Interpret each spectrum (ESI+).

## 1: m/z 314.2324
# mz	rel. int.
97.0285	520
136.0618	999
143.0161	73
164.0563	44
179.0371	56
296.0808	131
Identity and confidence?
Best ion formula, uncertain: C17H32NO4+. A better scan would help confirm this. Retention 2.7 min.

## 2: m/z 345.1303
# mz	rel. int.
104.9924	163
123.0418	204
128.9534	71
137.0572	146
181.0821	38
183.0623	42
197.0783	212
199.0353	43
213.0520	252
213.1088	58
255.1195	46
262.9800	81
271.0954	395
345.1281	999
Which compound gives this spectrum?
No formula scored well. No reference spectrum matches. Retention 3.4 min.

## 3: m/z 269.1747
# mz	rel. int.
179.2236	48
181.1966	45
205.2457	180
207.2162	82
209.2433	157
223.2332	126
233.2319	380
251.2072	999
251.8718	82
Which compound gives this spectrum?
Composition C15H25O4+; not identified further. A better scan would help confirm this. Some main peaks are unassigned, so the spectrum may be mixed. Retention 2.7 min.

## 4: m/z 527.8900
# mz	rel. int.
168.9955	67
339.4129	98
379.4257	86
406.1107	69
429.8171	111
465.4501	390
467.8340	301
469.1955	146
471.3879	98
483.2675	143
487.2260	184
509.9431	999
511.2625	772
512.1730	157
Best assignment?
Reads as inorganic or metal-containing ion. A better scan would help confirm this. Confidence 0.78. Retention 2.2 min.

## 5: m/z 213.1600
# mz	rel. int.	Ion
95.0856	64	C7H11+
96.0809	66	C6H10N+
98.0965	518	C6H12N+
112.1121	417	C7H14N+
138.1276	213	C9H16N+
153.1384	999	C9H17N2+
213.1593	760	C11H21N2O2+ (precursor)
Best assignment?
Likely formula C11H20N2O2 ([M+H]+, ion C11H21N2O2+). Confidence 0.89. Retention 2.0 min.

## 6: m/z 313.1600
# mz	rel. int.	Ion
123.0415	37	C5H8NaO2+
138.0654	36
181.0834	436	C8H14NaO3+
183.0626	143	C7H12NaO4+
195.0989	100	C9H16NaO3+
255.1202	42	C11H20NaO5+
271.9084	33
289.9177	67
313.1620	999	C14H26NaO6+ (precursor)
Identity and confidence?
Likely formula C14H26O6 ([M+Na]+, ion C14H26NaO6+). Confidence 0.86. Retention 3.4 min.

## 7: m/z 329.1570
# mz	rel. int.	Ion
123.0416	471	C5H8NaO2+
125.0208	129	C4H6NaO3+
137.0572	487	C6H10NaO2+
138.0650	88
164.9203	988
165.0524	81	C7H10NaO3+
181.0831	233	C8H14NaO3+
183.0626	763	C7H12NaO4+
195.0994	85	C9H16NaO3+
197.0781	908	C8H14NaO4+
239.0891	52	C10H16NaO5+
247.0913	52
255.1201	999	C11H20NaO5+
329.1567	810	C14H26NaO7+ (precursor)
What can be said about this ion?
Likely formula C14H26O7 ([M+Na]+, ion C14H26NaO7+). A better scan would help confirm this. Confidence 0.75. Retention 3.3 min.

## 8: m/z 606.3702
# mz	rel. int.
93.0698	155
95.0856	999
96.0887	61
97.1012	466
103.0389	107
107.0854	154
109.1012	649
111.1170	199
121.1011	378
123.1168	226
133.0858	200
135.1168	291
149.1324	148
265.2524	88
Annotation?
Fragments with one fitting formula: 149.1324 C11H17+, 135.1168 C10H15+, 123.1168 C9H15+, 121.1011 C9H13+, 111.1170 C8H15+, 109.1012 C8H13+, 107.0854 C8H11+, 103.0389 C4H7O3+, 97.1012 C7H13+, 95.0856 C7H11+, 93.0698 C7H9+. No formula scored well. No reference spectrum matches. Retention 2.9 min.

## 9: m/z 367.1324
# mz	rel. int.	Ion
160.0963	999	C7H14NO3+
208.1258	184	C16H16+•
232.1464	51
335.2029	168
349.2907	44
Best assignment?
Tentatively COC(=O)C(NC(=O)Cc1ccccc1)C1NC(C(=O)O)C(C)(C)S1 (C17H22N2O5S, [M+H]+). A better scan would help confirm this. Confidence 0.67. Retention 2.8 min.
Chance of each structure for C17H22N2O5S [M+H]+: COC(=O)C(NC(=O)Cc1ccccc1)C1NC(C(=O)O)C(C)(C)S1 (0.67); none of these (0.33)

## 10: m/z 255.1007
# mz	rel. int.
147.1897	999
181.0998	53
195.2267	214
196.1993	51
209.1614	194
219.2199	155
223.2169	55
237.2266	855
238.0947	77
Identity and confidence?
Best ion formula, uncertain: C8H19N2O5S+. A better scan would help confirm this. Some main peaks are unassigned, so the spectrum may be mixed. Retention 2.7 min.

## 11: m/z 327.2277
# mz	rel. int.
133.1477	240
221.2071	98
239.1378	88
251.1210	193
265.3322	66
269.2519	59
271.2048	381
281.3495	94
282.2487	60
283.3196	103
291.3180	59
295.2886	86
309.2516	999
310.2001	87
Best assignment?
Best ion formula, uncertain: C17H31N2O4+. Another ion of the same compound would help confirm this. Some main peaks are unassigned, so the spectrum may be mixed. Retention 2.8 min.

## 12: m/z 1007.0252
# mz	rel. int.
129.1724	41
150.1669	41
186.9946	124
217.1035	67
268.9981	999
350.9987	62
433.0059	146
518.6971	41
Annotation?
Reads as salt cluster ion (C24H36O24Na13+). Confidence 0.54. Retention 3.3 min.

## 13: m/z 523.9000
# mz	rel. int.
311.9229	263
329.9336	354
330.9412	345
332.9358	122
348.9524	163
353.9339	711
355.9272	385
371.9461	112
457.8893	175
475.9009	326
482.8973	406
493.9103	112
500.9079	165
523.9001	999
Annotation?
Reads as inorganic or metal-containing ion. Confidence 0.65. Retention 3.5 min.

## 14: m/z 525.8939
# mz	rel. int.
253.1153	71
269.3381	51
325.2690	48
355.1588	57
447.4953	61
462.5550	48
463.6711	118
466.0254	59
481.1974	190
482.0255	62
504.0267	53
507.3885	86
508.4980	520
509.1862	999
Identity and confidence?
Reads as inorganic or metal-containing ion. A better scan would help confirm this. Confidence 0.78. Retention 1.4 min.

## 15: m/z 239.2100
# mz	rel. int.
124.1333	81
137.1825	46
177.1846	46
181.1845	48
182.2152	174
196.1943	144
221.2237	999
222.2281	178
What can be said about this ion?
Composition C14H27N2O+; not identified further. A better scan would help confirm this. Some main peaks are unassigned, so the spectrum may be mixed. Retention 2.0 min.

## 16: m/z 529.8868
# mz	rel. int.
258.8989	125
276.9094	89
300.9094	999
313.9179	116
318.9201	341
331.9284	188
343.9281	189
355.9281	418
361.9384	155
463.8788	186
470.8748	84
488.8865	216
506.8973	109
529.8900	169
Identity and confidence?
Reads as inorganic or metal-containing ion. Confidence 0.80. Retention 3.4 min.

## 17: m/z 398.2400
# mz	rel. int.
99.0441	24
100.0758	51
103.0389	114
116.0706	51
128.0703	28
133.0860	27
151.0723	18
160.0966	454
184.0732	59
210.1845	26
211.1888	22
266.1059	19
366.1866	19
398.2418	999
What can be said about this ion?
Fragments with one fitting formula: 116.0706 C5H10NO2+, 103.0389 C4H7O3+. No formula scored well. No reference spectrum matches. Retention 3.2 min.

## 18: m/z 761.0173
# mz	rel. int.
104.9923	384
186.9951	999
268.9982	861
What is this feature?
Reads as salt cluster ion (C18H27O18Na10+). Confidence 0.85. Retention 3.3 min.

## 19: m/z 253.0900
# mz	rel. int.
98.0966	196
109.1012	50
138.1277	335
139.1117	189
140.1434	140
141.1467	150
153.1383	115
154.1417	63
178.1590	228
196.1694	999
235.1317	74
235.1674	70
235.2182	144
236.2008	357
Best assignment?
Fragments with one fitting formula: 109.1012 C8H13+. No formula scored well. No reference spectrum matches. Retention 1.7 min.

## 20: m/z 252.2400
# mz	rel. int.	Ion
98.0963	46	C6H12N+
138.1277	121	C9H16N+
140.1433	999	C9H18N+
153.1385	513	C9H17N2+
155.1541	56	C9H19N2+
180.1743	180	C12H22N+
193.0852	40
195.1852	179	C12H23N2+
Best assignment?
Likely formula C15H29N3 ([M+H]+, ion C15H30N3+). Confidence 0.76. Retention 1.7 min.

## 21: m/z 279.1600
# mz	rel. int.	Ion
95.0855	294	C7H11+
109.1010	170	C8H13+
121.1003	195	C9H13+
123.1173	164	C9H15+
149.0234	999	C8H5O3+
180.9039	177
180.9328	243
195.1725	135
213.9428	178
214.0543	129
218.9343	194
261.1469	202	C16H21O3+
261.1788	203
261.2203	236
Which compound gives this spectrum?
Likely formula C16H22O4 ([M+H]+, ion C16H23O4+). A better scan would help confirm this. Confidence 0.80. Retention 1.5 min.

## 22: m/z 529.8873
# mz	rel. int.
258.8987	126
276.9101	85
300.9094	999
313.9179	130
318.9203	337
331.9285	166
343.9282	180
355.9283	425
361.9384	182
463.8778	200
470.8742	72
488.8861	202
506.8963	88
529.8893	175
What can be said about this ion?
Reads as inorganic or metal-containing ion. Confidence 0.80. Retention 2.4 min.

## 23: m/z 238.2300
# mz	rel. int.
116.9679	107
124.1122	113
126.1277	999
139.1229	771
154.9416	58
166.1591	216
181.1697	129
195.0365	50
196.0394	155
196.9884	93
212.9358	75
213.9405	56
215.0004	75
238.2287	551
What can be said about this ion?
No formula scored well. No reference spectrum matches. Retention 2.1 min.

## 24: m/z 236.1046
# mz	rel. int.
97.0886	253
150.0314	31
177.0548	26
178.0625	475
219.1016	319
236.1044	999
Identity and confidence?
Tentative formulas, best first: C14H15NNaO+ (92% of fragment height). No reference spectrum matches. Retention 3.1 min.

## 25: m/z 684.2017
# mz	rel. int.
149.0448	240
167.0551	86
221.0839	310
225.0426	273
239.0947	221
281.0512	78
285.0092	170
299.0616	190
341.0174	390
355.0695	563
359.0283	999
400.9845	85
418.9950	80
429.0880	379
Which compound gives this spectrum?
Reads as siloxane background ion. Confidence 0.95. Retention 1.4 min.

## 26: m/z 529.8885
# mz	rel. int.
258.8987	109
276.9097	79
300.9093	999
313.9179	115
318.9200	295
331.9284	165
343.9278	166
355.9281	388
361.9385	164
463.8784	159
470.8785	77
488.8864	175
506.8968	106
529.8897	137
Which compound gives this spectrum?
Reads as inorganic or metal-containing ion. Confidence 0.80. Retention 1.4 min.

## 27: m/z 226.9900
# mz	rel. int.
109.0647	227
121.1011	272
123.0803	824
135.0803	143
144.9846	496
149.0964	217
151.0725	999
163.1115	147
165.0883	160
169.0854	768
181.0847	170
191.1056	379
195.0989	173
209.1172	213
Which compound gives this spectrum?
No formula scored well. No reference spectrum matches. Retention 3.4 min.

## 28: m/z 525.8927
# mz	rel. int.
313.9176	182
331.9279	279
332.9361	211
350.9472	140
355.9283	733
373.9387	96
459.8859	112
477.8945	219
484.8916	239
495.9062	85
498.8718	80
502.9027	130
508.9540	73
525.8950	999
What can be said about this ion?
Reads as inorganic or metal-containing ion. Confidence 0.80. Retention 2.5 min.

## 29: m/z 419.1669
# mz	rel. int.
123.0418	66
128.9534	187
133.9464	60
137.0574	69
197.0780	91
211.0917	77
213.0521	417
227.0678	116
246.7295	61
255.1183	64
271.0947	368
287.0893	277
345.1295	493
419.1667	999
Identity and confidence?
No formula scored well. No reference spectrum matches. Retention 3.4 min.

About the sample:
Source: Homo sapiens
Instrument: LTQ Orbitrap Velos
Preparation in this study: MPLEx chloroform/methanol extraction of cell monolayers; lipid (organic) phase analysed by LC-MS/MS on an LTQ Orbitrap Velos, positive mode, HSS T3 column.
Treatment: icMERS-CoV infection
Method: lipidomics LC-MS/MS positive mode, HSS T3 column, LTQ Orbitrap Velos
Material: primary human airway epithelial cells
Time: 12 h
Data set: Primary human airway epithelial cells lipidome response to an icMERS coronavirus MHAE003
